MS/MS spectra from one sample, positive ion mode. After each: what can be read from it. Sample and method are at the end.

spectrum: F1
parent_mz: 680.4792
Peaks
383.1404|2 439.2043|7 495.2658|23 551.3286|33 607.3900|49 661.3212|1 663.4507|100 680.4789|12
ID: Ion formula C42H67NO4P+; adduct and structure open. Likely class: Organic phosphoric acids and derivatives. Observed at 460 s.
Assigned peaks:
- 439.2043: C26H32O4P+
- 495.2658: C30H40O4P+ loss of C12H27N
- 551.3286: C34H48O4P+ loss of C8H19N
- 607.3900: C38H56O4P+ loss of C4H11N
- 680.4789: precursor

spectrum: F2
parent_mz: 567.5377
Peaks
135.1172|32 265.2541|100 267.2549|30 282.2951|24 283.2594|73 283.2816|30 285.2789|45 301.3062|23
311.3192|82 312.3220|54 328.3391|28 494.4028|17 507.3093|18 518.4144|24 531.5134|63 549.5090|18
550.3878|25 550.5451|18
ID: Ion formula probably C36H71O4+. This scan alone may not settle the call. Observed at 464 s.

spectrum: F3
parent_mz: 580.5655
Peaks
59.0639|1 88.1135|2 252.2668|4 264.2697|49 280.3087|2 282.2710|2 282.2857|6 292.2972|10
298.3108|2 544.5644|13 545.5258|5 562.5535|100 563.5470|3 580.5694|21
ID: Ion formula C37H74NO3+; adduct and structure open. This scan alone may not settle the call. Observed at 466 s.

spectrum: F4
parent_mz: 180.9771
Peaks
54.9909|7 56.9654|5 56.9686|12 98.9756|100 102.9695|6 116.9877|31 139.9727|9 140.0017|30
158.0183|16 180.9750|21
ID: Reads as inorganic or metal-containing ion. Observed at 471 s.

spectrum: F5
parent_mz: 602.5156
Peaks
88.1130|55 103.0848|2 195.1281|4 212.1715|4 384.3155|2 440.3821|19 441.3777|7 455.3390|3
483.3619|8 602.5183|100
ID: Ion formula probably C35H70NO6+. The selected precursor is its M+2 isotope peak. Observed at 473 s.

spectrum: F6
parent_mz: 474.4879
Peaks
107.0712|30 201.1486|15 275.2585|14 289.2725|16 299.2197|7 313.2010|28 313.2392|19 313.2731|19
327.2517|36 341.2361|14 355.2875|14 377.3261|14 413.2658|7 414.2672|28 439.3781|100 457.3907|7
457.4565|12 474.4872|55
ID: Ion C29H64NO3+, likely [M+NH4]+ of C29H60O3; structure open. Some main peaks are unassigned, so the spectrum may be mixed. Observed at 474 s.

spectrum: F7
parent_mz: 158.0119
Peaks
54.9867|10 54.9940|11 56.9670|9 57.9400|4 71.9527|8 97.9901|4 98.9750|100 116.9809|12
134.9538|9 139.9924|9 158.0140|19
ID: Reads as inorganic or metal-containing ion. Observed at 476 s.

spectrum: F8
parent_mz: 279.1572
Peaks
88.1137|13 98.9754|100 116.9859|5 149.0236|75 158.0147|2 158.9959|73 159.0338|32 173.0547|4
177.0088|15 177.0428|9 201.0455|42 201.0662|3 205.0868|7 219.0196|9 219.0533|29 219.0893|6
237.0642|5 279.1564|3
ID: Reads as calcium adduct ion (CaC10H27N2O4+). Observed at 477 s.

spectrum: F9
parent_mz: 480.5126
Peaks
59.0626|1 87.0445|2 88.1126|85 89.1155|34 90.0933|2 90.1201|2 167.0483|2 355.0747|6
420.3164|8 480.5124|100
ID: Ion formula probably C32H66NO+. This scan alone may not settle the call. Observed at 477 s.
Structure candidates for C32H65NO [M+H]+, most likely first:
- CCCCCCCCCCCCCCCCCCCCCCCCCCC(=O)NCCCCC (in silico) (0.08)
- N-hexadecylhexadecanamide, CCCCCCCCCCCCCCCCNC(=O)CCCCCCCCCCCCCCC (0.07)
- N-tetradecyloctadecanamide, CCCCCCCCCCCCCCCCCC(=O)NCCCCCCCCCCCCCC (0.05)
- other (0.80)
Assigned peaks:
- 88.1126: C5H14N+
- 480.5124: precursor

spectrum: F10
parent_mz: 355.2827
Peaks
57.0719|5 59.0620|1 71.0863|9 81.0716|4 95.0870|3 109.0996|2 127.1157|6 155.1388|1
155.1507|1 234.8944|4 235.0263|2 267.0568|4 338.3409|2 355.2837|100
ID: Ion formula probably C21H39O4+. This scan alone may not settle the call. Observed at 479 s.

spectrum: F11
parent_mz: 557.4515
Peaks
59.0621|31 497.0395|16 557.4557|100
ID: Ion formula C31H61N2O6+; adduct and structure open. This ion alone may not settle the call. Observed at 479 s.

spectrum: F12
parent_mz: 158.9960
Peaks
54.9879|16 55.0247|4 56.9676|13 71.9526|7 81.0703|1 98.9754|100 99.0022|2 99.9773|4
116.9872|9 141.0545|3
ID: Reads as inorganic or metal-containing ion. Observed at 481 s.

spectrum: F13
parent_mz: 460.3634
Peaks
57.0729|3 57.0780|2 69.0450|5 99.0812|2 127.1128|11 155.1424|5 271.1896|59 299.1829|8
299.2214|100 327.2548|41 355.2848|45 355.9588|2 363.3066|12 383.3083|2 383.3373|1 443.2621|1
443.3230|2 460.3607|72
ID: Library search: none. Tentative formulas, best first: C25H50NO6+ (63% of fragment height). Under C25H50NO6+: fragments: 355.2848 C21H39O4+, 327.2548 C19H35O4+, 299.2214 C17H31O4+, 271.1896 C15H27O4+, 127.1128 C8H15O+. Observed at 482 s.

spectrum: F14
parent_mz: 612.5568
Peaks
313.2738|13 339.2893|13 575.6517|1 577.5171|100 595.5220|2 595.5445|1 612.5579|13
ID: Ion formula C37H74NO5+; adduct and structure open. This scan alone may not settle the call. Observed at 483 s.

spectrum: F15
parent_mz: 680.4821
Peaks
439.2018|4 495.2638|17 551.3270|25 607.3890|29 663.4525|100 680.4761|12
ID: [M+NH4]+ of C42H63O4P; probably Tris(2,4-di-tert-butylphenyl)phosphate, CC(C)(C)c1ccc(OP(=O)(Oc2ccc(C(C)(C)C)cc2C(C)(C)C)Oc2ccc(C(C)(C)C)cc2C(C)(C)C)c(C(C)(C)C)c1 or a near isomer. Observed at 483 s.
Structure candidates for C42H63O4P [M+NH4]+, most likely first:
- Tris(2,4-di-tert-butylphenyl)phosphate, CC(C)(C)c1ccc(OP(=O)(Oc2ccc(C(C)(C)C)cc2C(C)(C)C)Oc2ccc(C(C)(C)C)cc2C(C)(C)C)c(C(C)(C)C)c1 (0.49)
- tris(3,5-ditert-butylphenyl) phosphate, CC(C)(C)c1cc(OP(=O)(Oc2cc(C(C)(C)C)cc(C(C)(C)C)c2)Oc2cc(C(C)(C)C)cc(C(C)(C)C)c2)cc(C(C)(C)C)c1 (0.04)
- other (0.47)
Assigned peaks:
- 551.3270: C34H48O4P+ loss of C8H19N
- 663.4525: C42H64O4P+ loss of NH3
- 680.4761: precursor

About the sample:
Sample origin: Homo sapiens
Method: positive mode
Clinical group: proliferative diabetic retinopathy
Material: vitreous body
Dataset: Metabolomics Workbench ST000699 - GNPS - Human vitreous amino acid & lipid analysis
